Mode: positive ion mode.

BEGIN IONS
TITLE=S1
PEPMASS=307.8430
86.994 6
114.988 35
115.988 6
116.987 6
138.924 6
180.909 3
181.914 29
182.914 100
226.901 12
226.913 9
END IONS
Likely inorganic or metal-containing ion. Eluted at 0.4 min.

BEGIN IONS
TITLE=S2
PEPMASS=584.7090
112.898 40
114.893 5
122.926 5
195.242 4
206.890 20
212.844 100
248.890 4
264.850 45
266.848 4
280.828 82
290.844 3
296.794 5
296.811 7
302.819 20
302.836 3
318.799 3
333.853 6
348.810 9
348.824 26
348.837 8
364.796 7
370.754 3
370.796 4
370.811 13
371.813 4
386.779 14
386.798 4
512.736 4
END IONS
Likely inorganic or metal-containing ion. Eluted at 0.4 min.

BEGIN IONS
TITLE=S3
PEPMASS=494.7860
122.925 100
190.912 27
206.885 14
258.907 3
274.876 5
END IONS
Likely inorganic or metal-containing ion. Eluted at 0.4 min.

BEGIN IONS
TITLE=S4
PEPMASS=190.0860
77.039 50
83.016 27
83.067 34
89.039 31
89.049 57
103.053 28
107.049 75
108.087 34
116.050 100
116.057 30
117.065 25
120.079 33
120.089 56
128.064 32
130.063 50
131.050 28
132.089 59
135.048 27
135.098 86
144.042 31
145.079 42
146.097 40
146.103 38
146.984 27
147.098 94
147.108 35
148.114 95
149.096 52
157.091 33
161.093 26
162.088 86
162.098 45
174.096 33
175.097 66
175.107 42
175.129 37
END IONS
Neutral losses: CO2 to 146.097. Fragment formulas: 146.097 C10H12N+, 116.050 C8H6N+, 107.049 C7H7O+, 103.053 C8H7+, 89.039 C7H5+, 77.039 C6H5+. Best ion formula, uncertain: C11H12NO2+. Eluted at 3.3 min.

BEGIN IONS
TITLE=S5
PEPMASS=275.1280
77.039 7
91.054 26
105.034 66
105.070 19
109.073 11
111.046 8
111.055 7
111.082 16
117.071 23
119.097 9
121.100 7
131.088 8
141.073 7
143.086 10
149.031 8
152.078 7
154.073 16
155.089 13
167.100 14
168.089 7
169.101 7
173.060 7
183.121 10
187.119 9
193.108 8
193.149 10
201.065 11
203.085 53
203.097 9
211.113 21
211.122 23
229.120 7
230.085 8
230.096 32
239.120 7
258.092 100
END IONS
Neutral losses: CH2O2 + H2O to 211.113. Best ion formula, uncertain: C16H19O4+. Eluted at 6.5 min.
Candidates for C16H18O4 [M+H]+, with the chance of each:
- CC12CCCC3(C)C4=CC(=O)OCC4=CC(OC1=O)C23 (0.18)
- not listed (0.82)

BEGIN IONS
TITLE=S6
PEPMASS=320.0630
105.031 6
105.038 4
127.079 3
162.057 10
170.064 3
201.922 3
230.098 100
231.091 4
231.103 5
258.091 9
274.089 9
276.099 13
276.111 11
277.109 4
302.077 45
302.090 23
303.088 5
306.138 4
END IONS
Likely metal adduct ion. Eluted at 6.8 min.

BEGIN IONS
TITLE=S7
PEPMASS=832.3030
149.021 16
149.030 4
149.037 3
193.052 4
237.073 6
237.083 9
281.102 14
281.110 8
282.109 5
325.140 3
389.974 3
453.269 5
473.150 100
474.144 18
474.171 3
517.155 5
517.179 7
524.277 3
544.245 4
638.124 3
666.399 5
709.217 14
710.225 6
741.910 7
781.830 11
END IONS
Main product ions: 710.225 C32H40NO17+, 473.150 C17H29O15+, 281.102 C14H17O6+. Likely formula C40H46O18 ([M+NH4]+, ion C40H50NO18+). Eluted at 7.2 min.
Candidates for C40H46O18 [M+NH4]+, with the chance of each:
- O=C(OCCOCCO)c1ccc(C(=O)OCCOCCOC(=O)c2ccc(C(=O)OCCOCCOC(=O)c3ccc(C(=O)OCCOCCO)cc3)cc2)cc1 (0.37)
- O=C(OCCOCCOCCO)c1ccc(C(=O)OCCOC(=O)c2ccc(C(=O)OCCOC(=O)c3ccc(C(=O)OCCOCCOCCO)cc3)cc2)cc1 (in silico) (0.04)
- O=C(OCCOCCO)c1ccccc1C(=O)OCCOCCOC(=O)c1ccccc1C(=O)OCCOCCOC(=O)c1ccccc1C(=O)OCCOCCO (in silico) (0.03)
- not listed (0.56)

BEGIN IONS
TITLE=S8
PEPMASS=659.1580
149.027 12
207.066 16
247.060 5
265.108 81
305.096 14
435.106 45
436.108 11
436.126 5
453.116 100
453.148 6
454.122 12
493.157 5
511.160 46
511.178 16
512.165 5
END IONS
Best ion formula, uncertain: C29H32NaO16+. Eluted at 7.7 min.

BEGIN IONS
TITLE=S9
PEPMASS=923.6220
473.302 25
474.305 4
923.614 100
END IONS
Best ion formula, uncertain: C44H92N4NaO10S2+. This ion alone may not settle the call. Eluted at 8.1 min.

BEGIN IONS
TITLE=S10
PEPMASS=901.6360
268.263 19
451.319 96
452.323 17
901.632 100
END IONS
Best ion formula, uncertain: C44H93N4O10S2+. Eluted at 8.1 min.

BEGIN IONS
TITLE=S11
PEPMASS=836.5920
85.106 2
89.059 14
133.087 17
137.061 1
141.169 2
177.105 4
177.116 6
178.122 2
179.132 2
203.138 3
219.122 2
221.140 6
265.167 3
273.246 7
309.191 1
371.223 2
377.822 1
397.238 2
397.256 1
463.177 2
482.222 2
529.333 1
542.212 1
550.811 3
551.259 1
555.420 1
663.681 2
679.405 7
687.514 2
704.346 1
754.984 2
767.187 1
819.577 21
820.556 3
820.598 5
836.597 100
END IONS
The ion is C40H86NO16+. A better scan would help confirm this. Eluted at 9.7 min.

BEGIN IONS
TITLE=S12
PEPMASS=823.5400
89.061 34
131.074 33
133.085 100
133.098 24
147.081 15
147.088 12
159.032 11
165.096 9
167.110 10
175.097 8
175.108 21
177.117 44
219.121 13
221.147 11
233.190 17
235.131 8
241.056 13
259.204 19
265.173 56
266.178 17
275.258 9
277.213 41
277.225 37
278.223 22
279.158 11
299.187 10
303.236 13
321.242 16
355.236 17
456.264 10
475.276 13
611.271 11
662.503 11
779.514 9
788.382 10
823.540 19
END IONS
Best ion formula, uncertain: C42H79O15+. This ion alone may not settle the call. Eluted at 9.8 min.

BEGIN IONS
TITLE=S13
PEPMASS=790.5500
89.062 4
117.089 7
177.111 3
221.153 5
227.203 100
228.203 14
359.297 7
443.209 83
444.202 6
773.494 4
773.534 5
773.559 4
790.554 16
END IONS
[M+NH4]+ of C38H76O15; a weak lead is CCCCCCCCCCCC(=O)OCCOCCOCCOCCOCCOCCOCCOCCOCCOCCOCCOCCOCCO or something close to it. A better scan would help confirm this. Eluted at 10.1 min.
Candidates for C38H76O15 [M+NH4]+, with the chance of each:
- CCCCCCCCCCCC(=O)OCCOCCOCCOCCOCCOCCOCCOCCOCCOCCOCCOCCOCCO (0.64)
- not listed (0.36)

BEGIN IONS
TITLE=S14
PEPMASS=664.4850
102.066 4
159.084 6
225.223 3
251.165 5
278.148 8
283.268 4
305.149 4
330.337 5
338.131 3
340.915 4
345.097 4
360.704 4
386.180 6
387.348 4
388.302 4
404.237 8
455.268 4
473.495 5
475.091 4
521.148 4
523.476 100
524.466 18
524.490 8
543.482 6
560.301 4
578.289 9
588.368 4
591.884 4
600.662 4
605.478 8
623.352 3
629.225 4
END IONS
Best ion formula, uncertain: C35H71NO8P+. Eluted at 11.4 min.

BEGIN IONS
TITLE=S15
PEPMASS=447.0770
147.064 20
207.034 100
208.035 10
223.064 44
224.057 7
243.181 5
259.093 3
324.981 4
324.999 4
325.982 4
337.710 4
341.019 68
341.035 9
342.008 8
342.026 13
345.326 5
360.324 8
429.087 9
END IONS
Likely siloxane background ion. Eluted at 12.2 min.

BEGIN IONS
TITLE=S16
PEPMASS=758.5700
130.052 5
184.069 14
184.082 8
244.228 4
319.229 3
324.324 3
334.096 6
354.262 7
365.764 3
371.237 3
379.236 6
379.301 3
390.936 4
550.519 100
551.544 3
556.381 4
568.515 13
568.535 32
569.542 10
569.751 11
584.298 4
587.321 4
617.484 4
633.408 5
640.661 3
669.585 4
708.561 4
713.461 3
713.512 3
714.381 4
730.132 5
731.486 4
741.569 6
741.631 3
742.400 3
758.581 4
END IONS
Peaks explained: 550.519 C35H68NO3+, 354.262 C20H36NO4+, 244.228 C14H30NO2+. Likely formula C42H80NO8P ([M+H]+, ion C42H81NO8P+). Eluted at 13.1 min.

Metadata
Source given for the study: cover crops
Preparation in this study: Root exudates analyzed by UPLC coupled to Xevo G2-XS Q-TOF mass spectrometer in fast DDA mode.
Sample metadata: material: root exudate
Dataset: CoverCrop RootExudates LCMS/MS DDA
Accession: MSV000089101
